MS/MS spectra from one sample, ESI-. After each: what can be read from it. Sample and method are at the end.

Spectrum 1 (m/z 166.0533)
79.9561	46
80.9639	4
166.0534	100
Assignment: Reads as inorganic or metal-containing ion. This scan alone may not settle the call. tR 464 s. Collision energy 35.

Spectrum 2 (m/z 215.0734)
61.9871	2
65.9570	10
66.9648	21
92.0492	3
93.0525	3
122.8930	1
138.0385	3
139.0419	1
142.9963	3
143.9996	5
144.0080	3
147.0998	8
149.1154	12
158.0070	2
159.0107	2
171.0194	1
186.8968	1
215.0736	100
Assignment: Unassigned. tR 456 s. Collision energy 35.

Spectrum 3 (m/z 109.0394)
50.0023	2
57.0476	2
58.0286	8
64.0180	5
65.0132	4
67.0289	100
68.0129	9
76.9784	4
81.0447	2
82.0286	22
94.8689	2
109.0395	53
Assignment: Losses from the precursor: HCN to 82.0286, C2H2O to 67.0289. Fragments with one fitting formula: 82.0286 C4H4NO-, 68.0129 C3H2NO-, 67.0289 C3H3N2-. tR 461 s. Collision energy 35.

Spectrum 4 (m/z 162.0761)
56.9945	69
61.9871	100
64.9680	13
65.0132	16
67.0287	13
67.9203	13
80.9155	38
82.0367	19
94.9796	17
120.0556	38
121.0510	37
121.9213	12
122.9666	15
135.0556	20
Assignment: Tentative composition C6H12NO4-. This ion alone may not settle the call. tR 465 s. Collision energy 35.

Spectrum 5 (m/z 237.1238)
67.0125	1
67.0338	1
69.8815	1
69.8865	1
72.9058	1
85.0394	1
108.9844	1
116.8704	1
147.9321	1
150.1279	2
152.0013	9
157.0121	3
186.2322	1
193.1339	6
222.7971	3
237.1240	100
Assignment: Fragments with one fitting formula: 150.1279 C10H16N-, 85.0394 C3H5N2O-. tR 452 s. Collision energy 35.

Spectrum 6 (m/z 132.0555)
64.0181	11	C4H2N- loss of C3H4N2
65.0133	16	C3HN2- loss of C4H5N
67.0289	65	C3H3N2- loss of C4H3N
69.9989	4
74.9442	4
77.0133	6	C4HN2- loss of C3H5N
81.0444	22
91.0289	100	C5H3N2- loss of C2H3N
93.0002	4
105.0446	36	C6H5N2- loss of HCN
118.9031	4
132.0556	79	C7H6N3- precursor
Assignment: Tentative composition C7H6N3-. The call may need more than this one scan. tR 467 s. Collision energy 35.

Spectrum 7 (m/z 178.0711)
60.9919	100	CHO3-
72.0371	2
78.9175	4
80.9155	6
91.0916	2
113.1420	2
116.0703	5	C5H10NO2- loss of CH2O3
123.0439	3
Assignment: Tentative composition C6H12NO5-. tR 467 s. Collision energy 35.

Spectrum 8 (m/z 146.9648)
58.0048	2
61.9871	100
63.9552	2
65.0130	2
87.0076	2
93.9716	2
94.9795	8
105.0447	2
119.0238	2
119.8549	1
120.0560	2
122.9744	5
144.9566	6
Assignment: Reads as inorganic or metal-containing ion. tR 451 s. Collision energy 35.

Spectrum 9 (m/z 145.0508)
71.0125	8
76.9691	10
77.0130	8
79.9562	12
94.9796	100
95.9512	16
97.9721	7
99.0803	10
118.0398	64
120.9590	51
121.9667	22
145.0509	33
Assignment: Tentative composition C7H5N4-. The spectrum may be mixed. tR 461 s. Collision energy 35.

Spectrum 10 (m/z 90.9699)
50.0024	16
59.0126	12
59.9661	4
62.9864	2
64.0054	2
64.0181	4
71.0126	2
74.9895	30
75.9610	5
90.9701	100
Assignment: Not annotated. tR 457 s. Collision energy 35.

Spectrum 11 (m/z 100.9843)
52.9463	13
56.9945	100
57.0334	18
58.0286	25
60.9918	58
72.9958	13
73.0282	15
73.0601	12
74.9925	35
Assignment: Losses from the precursor: CO2 to 56.9945. tR 448 s. Collision energy 35.

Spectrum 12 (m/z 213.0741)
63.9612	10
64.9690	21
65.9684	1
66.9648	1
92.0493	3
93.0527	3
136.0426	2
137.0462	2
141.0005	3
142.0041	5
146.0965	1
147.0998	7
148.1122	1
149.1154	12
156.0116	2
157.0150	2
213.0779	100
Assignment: Fragments with one fitting formula: 92.0493 C6H6N-. The spectrum may be mixed. tR 456 s. Collision energy 35.

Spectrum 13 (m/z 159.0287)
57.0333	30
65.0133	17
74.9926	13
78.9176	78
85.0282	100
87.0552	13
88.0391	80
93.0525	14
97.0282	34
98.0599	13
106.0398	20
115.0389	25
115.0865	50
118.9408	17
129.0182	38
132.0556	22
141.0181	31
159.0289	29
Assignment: Tentative composition C6H7O5-. This scan alone may not settle the call. tR 450 s. Collision energy 35.

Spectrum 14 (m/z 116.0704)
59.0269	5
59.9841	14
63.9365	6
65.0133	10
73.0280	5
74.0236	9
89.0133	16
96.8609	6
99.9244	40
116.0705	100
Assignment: Losses from the precursor: C3H6 to 74.0236. Fragments with one fitting formula: 74.0236 C2H4NO2-, 73.0280 C3H5O2-. tR 458 s. Collision energy 35.

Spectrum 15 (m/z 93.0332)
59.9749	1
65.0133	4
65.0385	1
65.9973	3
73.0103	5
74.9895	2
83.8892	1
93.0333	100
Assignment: Losses from the precursor: CO to 65.0385. Fragments with one fitting formula: 65.0385 C5H5-. tR 464 s. Collision energy 35.

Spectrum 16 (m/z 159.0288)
57.0333	18	C3H5O-
65.0133	12
74.9924	8
78.9176	61
85.0282	100	C4H5O2- loss of C2H2O3
87.0550	13
88.0391	82
97.0282	30	C5H5O2- loss of CH2O3
98.0597	9
101.0232	15	C4H5O3- loss of C2H2O2
106.0398	11
115.0388	34	C5H7O3- loss of CO2
115.0753	12
115.0864	48
129.0181	43	C5H5O4- loss of CH2O
132.0555	16
141.0182	38	C6H5O4- loss of H2O
159.0289	25	C6H7O5- precursor
Assignment: Tentative composition C6H7O5-. This scan alone may not settle the call. tR 462 s. Collision energy 35.

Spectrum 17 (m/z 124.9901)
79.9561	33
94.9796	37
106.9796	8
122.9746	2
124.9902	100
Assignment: Reads as inorganic or metal-containing ion. tR 455 s. Collision energy 35.

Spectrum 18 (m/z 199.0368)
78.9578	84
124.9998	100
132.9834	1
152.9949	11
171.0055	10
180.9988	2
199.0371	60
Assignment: Ranked ion formulas (unconfirmed): C5H12O6P-, score 0.82. Top candidate: [M-H]- of C5H13O6P. If C5H12O6P-: fragment formulas: 171.0055 C3H8O6P-, 152.9949 C3H6O5P-, 124.9998 C2H6O4P-, 78.9578 O3P-. tR 455 s. Collision energy 35.

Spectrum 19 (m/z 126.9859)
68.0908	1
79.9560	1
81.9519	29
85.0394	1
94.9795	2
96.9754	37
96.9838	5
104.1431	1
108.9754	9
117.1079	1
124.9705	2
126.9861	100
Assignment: Reads as inorganic or metal-containing ion. tR 459 s. Collision energy 35.

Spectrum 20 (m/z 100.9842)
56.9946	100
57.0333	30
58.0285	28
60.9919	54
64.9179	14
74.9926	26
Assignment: Losses from the precursor: CO2 to 56.9946. tR 460 s. Collision energy 35.

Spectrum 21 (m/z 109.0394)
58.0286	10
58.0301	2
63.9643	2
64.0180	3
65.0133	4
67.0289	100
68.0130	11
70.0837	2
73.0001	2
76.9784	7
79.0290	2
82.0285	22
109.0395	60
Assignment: Losses from the precursor: HCN to 82.0285, C2H2O to 67.0289. Fragments with one fitting formula: 82.0285 C4H4NO-, 68.0130 C3H2NO-, 67.0289 C3H3N2-. tR 450 s. Collision energy 35.

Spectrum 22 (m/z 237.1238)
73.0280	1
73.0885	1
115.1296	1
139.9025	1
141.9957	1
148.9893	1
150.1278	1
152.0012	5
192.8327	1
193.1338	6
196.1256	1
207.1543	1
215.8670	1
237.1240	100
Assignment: Fragments with one fitting formula: 150.1278 C10H16N-, 73.0280 C3H5O2-. tR 462 s. Collision energy 35.

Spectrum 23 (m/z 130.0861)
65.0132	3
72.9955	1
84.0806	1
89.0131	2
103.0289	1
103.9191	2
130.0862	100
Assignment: Losses from the precursor: CH2O2 to 84.0806. Fragments with one fitting formula: 84.0806 C5H10N-. tR 461 s. Collision energy 35.

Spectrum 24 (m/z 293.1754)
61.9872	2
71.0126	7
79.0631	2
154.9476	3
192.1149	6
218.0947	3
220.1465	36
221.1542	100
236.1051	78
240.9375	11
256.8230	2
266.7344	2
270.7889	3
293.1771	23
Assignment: The ion is C17H25O4-. This scan alone may not settle the call. tR 452 s. Collision energy 35.

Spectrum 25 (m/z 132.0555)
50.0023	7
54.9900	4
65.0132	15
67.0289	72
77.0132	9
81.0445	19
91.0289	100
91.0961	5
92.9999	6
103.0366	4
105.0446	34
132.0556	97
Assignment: Losses from the precursor: HCN to 105.0446. Fragments with one fitting formula: 105.0446 C6H5N2-, 91.0289 C5H3N2-. tR 455 s. Collision energy 35.

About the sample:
Instrument: Q Exactive
Sample metadata: time: 96 hours; latitude and longitude as deposited: 48.15 N, 123.01 W; setting: Puget Sound seawater, 8 m depth, summer; treatment: 13C7,15N-labelled homarine; method: HILIC negative mode DDA; material: marine particulate matter on filter; dose: 90 nM
Title: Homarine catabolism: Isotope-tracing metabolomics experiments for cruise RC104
